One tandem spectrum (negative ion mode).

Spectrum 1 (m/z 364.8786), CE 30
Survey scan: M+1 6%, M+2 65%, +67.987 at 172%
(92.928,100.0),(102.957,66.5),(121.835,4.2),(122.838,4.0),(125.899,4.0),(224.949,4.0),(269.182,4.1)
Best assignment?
Reads as salt cluster ion (C4H4O8Cl2Na5-). It comes off at 17.4 min.

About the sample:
Sample origin: Helicoverpa armigera
Acquired on: Thermo Fusion Tribrid Orbitrap
Method: negative mode
Treatment: artificial diet with rCanPI-7 protease inhibitor
Material: whole larvae
Medium: artificial diet
Time: early response (0.5-6 h)
Run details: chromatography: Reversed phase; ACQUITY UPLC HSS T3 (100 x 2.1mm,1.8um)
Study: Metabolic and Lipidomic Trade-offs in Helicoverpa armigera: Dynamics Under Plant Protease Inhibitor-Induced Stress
